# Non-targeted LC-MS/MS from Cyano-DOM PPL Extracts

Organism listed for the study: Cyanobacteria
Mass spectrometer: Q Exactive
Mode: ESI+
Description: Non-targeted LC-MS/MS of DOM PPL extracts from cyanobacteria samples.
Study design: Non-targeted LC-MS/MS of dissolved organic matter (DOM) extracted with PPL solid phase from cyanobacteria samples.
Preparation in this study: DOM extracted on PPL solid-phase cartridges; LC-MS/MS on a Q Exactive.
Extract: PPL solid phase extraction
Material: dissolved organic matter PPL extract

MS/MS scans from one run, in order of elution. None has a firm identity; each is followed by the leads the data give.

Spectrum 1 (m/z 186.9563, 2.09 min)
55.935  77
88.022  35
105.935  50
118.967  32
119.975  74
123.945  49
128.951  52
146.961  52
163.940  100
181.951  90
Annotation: Likely inorganic or metal-containing ion.

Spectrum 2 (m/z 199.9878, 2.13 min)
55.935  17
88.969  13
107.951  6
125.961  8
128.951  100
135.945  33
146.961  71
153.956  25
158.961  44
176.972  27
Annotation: Likely inorganic or metal-containing ion.

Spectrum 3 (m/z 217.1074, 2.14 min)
55.054  7 [C4H7+ (C6H10O5 lost)]
83.049  12 [C5H7O+ (C5H10O4 lost)]
89.060  17 [C4H9O2+ (C6H8O3 lost)]
101.060  16 [C5H9O2+ (C5H8O3 lost)]
111.044  60 [C6H7O2+ (C4H10O3 lost)]
129.055  16 [C6H9O3+ (C4H8O2 lost)]
155.070  82 [C8H11O3+ (C2H6O2 lost)]
173.081  89 [C8H13O4+ (C2H4O lost)]
199.096  9 [C10H15O4+ (H2O lost)]
217.107  100 [precursor]
Annotation: [M+H]+ of C10H16O5; a weak lead is Lactone G (AA-DEG), O=C1CCCCC(=O)OCCOCCO1 or something close to it.
Candidates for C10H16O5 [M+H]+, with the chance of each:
  Lactone G (AA-DEG), O=C1CCCCC(=O)OCCOCCO1: 0.31
  not listed: 0.69

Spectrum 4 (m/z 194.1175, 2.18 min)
58.065  13 [C3H8N+ (C8H8O2 lost)]
59.073  1
107.049  2 [C7H7O+ (C4H9NO lost)]
135.044  37 [C8H7O2+ (C3H9N lost)]
194.117  100 [precursor]
Annotation: [M]+ of C11H16NO2; a weak lead is (4-carboxyphenyl)methyl-trimethylazanium, C[N+](C)(C)Cc1ccc(C(=O)O)cc1 or something close to it.
Candidates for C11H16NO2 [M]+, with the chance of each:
  (4-carboxyphenyl)methyl-trimethylazanium, C[N+](C)(C)Cc1ccc(C(=O)O)cc1: 0.35
  (3-carboxyphenyl)methyl-trimethylazanium, C[N+](C)(C)Cc1cccc(C(=O)O)c1: 0.06
  not listed: 0.59

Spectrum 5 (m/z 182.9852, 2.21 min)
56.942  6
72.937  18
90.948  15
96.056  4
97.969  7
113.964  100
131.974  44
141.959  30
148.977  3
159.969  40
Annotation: Likely inorganic or metal-containing ion.

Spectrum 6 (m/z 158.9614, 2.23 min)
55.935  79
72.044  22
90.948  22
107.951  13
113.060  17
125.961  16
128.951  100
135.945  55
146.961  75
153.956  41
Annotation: Likely inorganic or metal-containing ion.

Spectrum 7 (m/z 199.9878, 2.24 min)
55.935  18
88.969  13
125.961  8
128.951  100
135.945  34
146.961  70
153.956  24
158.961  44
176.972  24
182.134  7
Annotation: Likely inorganic or metal-containing ion.

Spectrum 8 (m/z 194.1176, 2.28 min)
58.065  12 [C3H8N+ (C8H8O2 lost)]
59.073  1
107.049  1
135.044  36 [C8H7O2+ (C3H9N lost)]
176.071  1
194.117  100 [precursor]
Annotation: [M]+ of C11H16NO2; a weak lead is (4-carboxyphenyl)methyl-trimethylazanium, C[N+](C)(C)Cc1ccc(C(=O)O)cc1 or something close to it.
Candidates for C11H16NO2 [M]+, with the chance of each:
  (4-carboxyphenyl)methyl-trimethylazanium, C[N+](C)(C)Cc1ccc(C(=O)O)cc1: 0.35
  (3-carboxyphenyl)methyl-trimethylazanium, C[N+](C)(C)Cc1cccc(C(=O)O)c1: 0.06
  not listed: 0.59

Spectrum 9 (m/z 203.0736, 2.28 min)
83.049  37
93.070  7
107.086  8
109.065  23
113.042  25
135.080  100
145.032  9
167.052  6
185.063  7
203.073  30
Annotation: Candidate ion formulas, none certain: C9H15O3S+ 0.90. If C9H15O3S+: fragments: 185.063 C9H13O2S+, 167.052 C9H11OS+, 145.032 C6H9O2S+, 135.080 C9H11O+, 113.042 C6H9S+, 109.065 C7H9O+, 107.086 C8H11+, 93.070 C7H9+, 83.049 C5H7O+. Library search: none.

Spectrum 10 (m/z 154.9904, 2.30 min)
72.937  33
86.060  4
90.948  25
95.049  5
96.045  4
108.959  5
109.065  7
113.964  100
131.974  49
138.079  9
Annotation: Likely inorganic or metal-containing ion.

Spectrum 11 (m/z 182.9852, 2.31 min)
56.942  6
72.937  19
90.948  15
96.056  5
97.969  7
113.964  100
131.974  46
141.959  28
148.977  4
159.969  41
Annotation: Likely inorganic or metal-containing ion.

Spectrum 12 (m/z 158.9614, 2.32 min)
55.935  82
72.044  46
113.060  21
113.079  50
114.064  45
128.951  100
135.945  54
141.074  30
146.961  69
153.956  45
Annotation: Likely inorganic or metal-containing ion.

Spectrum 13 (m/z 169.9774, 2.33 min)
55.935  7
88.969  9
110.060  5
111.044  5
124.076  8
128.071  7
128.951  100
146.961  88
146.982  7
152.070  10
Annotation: Likely inorganic or metal-containing ion.

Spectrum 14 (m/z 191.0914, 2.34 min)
59.049  26 [C3H7O+ (C5H8O4 lost)]
74.036  15
85.029  13 [C4H5O2+ (C4H10O3 lost)]
85.065  19 [C5H9O+ (C3H6O4 lost)]
87.044  60 [C4H7O2+ (C4H8O3 lost)]
89.060  37 [C4H9O2+ (C4H6O3 lost)]
105.963  100
131.070  72 [C6H11O3+ (C2H4O2 lost)]
149.953  27
167.963  28
Annotation: The ion is C8H15O5+.

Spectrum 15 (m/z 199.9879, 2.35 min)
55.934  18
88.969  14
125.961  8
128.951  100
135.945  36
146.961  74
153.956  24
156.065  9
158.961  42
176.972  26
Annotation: Likely inorganic or metal-containing ion.

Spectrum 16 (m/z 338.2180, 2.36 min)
57.034  10 [C3H5O+]
75.044  22 [C3H7O2+]
85.029  29 [C4H5O2+]
87.044  10 [C4H7O2+]
97.065  23 [C6H9O+]
115.076  100 [C6H11O2+]
136.062  43
139.075  7 [C8H11O2+ (C7H21NO5 lost)]
157.086  11 [C8H13O3+ (C7H19NO4 lost)]
175.096  46 [C8H15O4+ (C7H17NO3 lost)]
Annotation: Best ion formula, uncertain: C15H32NO7+. This scan alone may not settle the call.

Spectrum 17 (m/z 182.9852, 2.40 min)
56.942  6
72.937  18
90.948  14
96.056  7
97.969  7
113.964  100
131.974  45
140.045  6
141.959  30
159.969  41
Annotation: Likely inorganic or metal-containing ion.

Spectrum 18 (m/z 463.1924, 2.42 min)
60.045  6 [C2H6NO+]
83.049  8 [C5H7O+]
84.045  9 [C4H6NO+]
110.060  5 [C6H8NO+]
111.044  21 [C6H7O2+]
126.055  17 [C6H8NO2+]
128.071  22 [C6H10NO2+]
152.071  3
170.081  100 [C8H12NO3+]
188.092  54 [C8H14NO4+]
Annotation: Best ion formula, uncertain: C19H31N2O11+.

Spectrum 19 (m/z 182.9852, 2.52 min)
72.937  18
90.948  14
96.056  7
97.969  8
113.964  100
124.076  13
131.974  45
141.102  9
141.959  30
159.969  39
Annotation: Likely inorganic or metal-containing ion.

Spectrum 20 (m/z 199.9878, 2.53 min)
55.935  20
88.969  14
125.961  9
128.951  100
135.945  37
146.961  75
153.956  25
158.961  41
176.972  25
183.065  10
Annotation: Likely inorganic or metal-containing ion.

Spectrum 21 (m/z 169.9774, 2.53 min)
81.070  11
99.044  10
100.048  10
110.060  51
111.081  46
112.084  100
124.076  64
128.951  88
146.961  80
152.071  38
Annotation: Reads as iron adduct ion (FeC4H6N2O2+).

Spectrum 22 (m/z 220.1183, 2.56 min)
90.055  53 [C3H8NO2+ (C6H10O3 lost)]
97.065  81 [C6H9O+ (C3H9NO4 lost)]
115.076  47 [C6H11O2+ (C3H7NO3 lost)]
116.034  35 [C4H6NO3+ from *C(=O)NCCC(=O)O]
124.076  33 [C7H10NO+ (C2H8O4 lost)]
161.060  31
167.070  22 [C9H11O3+ (2 H2O + NH3 lost)]
184.097  100 [C9H14NO3+ (2 H2O lost)]
185.081  50 [C9H13O4+ (H2O + NH3 lost)]
202.107  36 [C9H16NO4+ (H2O lost)]
Annotation: Likely pantothenic acid, CC(C)(CO)C(O)C(=O)NCCC(=O)O (C9H17NO5, [M+H]+).
Candidates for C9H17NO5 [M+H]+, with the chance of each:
  pantothenic acid, CC(C)(CO)C(O)C(=O)NCCC(=O)O: 0.77
  3-[(3,5-dihydroxy-3-methylpentanoyl)amino]propanoic acid, CC(O)(CCO)CC(=O)NCCC(=O)O: 0.04
  3-[(2,4-dihydroxy-4-methylpentanoyl)amino]propanoic acid, CC(C)(O)CC(O)C(=O)NCCC(=O)O: 0.03
  CC(C)(CO)C(O)C(=O)OCCC(N)=O: 0.03
  not listed: 0.13

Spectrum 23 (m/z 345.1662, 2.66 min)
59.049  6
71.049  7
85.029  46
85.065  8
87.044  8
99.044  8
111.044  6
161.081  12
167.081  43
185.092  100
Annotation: Candidate ion formulas, none certain: C15H25N2O7+ 0.65. The first would be C15H24N2O7 as [M+H]+. If C15H25N2O7+: fragments: 185.092 C8H13N2O3+, 167.081 C8H11N2O2+, 161.081 C7H13O4+, 111.044 C6H7O2+, 99.044 C5H7O2+, 87.044 C4H7O2+, 85.065 C5H9O+, 85.029 C4H5O2+, 71.049 C4H7O+, 59.049 C3H7O+. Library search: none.

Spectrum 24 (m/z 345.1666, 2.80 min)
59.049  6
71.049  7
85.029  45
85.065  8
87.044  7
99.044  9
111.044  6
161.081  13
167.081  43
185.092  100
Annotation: Candidate ion formulas, none certain: C15H25N2O7+ 0.59. The first would be C15H24N2O7 as [M+H]+. If C15H25N2O7+: assigned ions: 185.092 C8H13N2O3+, 167.081 C8H11N2O2+, 161.081 C7H13O4+, 111.044 C6H7O2+, 99.044 C5H7O2+, 87.044 C4H7O2+, 85.065 C5H9O+, 85.029 C4H5O2+, 71.049 C4H7O+, 59.049 C3H7O+. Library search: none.

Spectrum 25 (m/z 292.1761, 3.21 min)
95.086  36 [C7H11+ (C6H15NO6 lost)]
97.065  46 [C6H9O+ (C7H17NO5 lost)]
101.060  40 [C5H9O2+ (C8H17NO4 lost)]
111.081  53 [C7H11O+ (C6H15NO5 lost)]
113.060  55 [C6H9O2+ (C7H17NO4 lost)]
169.086  56
193.122  70 [C12H17O2+ (CH9NO4 lost)]
211.133  77 [C12H19O3+ (CH7NO3 lost)]
239.128  100 [C13H19O4+ (2 H2O + NH3 lost)]
257.139  59 [C13H21O5+ (H2O + NH3 lost)]
Annotation: Ion C13H26NO6+, likely [M+NH4]+ of C13H22O6; structure open.

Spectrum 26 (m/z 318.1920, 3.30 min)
74.096  27
97.101  100 [C7H13+]
103.039  35 [C4H7O3+]
121.101  31 [C9H13+ (C6H15NO6 lost)]
125.060  28 [C7H9O2+ (C8H19NO4 lost)]
181.122  21 [C11H17O2+ (C4H11NO4 lost)]
183.101  28 [C10H15O3+ (C5H13NO3 lost)]
255.123  21 [C13H19O5+ (C2H9NO lost)]
283.118  48
301.128  30
Annotation: Best ion formula, uncertain: C15H28NO6+.

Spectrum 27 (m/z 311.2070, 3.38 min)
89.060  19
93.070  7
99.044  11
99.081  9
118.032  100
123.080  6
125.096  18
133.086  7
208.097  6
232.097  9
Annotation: The ion is C14H31O7+. This scan alone may not settle the call.

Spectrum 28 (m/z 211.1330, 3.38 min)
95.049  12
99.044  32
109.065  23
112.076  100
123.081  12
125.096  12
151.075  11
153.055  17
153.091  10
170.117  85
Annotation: The ion is C12H19O3+. This scan alone may not settle the call. Much of the strong signal is not assigned to this ion.

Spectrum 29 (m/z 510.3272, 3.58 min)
84.045  46 [C4H6NO+]
96.045  49 [C5H6NO+]
126.055  100 [C6H8NO2+]
144.066  18 [C6H10NO3+]
217.195  18 [C16H25+]
360.253  30 [C22H34NO3+ (C2H14O7 lost)]
438.284  16 [C24H40NO6+ (H8O4 lost)]
456.295  26 [C24H42NO7+ (3 H2O lost)]
474.306  36 [C24H44NO8+ (2 H2O lost)]
492.316  69 [C24H46NO9+ (H2O lost)]
Annotation: Ion C24H48NO10+, likely [M+H]+ of C24H47NO10; structure open.

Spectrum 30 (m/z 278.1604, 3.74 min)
69.070  10 [C5H9+]
97.065  83 [C6H9O+ (C6H15NO5 lost)]
101.060  16 [C5H9O2+ (C7H15NO4 lost)]
115.076  98 [C6H11O2+ (C6H13NO4 lost)]
125.060  42 [C7H9O2+ (C5H15NO4 lost)]
143.070  17 [C7H11O3+ (C5H13NO3 lost)]
169.086  9 [C9H13O3+ (C3H11NO3 lost)]
215.128  11 [C11H19O4+ (CH5NO2 lost)]
232.133  33
260.128  100
Annotation: Ion C12H24NO6+, likely [M+NH4]+ of C12H20O6; structure open.

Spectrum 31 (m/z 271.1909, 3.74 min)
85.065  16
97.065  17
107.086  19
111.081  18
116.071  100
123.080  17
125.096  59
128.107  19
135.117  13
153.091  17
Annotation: Small ions: 135.117 C10H15+, 125.096 C8H13O+, 123.080 C8H11O+, 111.081 C7H11O+, 107.086 C8H11+, 97.065 C6H9O+, 85.065 C5H9O+. No confident formula. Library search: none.

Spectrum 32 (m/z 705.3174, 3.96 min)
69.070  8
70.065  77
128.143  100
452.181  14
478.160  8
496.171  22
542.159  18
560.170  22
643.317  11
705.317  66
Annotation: Small ions: 128.143 C8H18N+, 70.065 C4H8N+, 69.070 C5H9+. Often a marker: 70.065 (proline immonium); isomers are possible. No confident formula. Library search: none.

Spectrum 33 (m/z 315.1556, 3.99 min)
70.029  9 [C3H4NO+]
71.086  4
88.039  100 [C3H6NO2+]
95.086  3
97.065  3
99.081  7 [C6H11O+]
121.101  3
186.112  14 [C9H16NO3+ (C5H7NO3 lost)]
214.107  19 [C10H16NO4+ (C4H7NO2 lost)]
217.082  4 [C8H13N2O5+ (C6H10O lost)]
Annotation: Ion C14H23N2O6+, likely [M+H]+ of C14H22N2O6; structure open.

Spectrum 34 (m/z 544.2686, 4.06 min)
69.070  4 [C5H9+]
70.065  10 [C4H8N+]
128.143  100 [C8H18N+]
130.159  7 [C8H20N+]
136.076  6 [C8H10NO+]
150.058  7 [C5H12NO2S+]
194.081  8 [C10H12NO3+]
196.064  60 [C6H14NO4S+]
349.212  3
544.269  27 [precursor]
Annotation: Ion C25H42N3O8S+, likely [M+H]+ of C25H41N3O8S; structure open.
Candidates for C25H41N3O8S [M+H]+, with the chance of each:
  CCCCCCCC(N)C(O)C(=O)NC(Cc1ccc(O)cc1)C(=O)N(C)C(CCS(C)(=O)=O)C(=O)O (in silico): 0.19
  not listed: 0.81
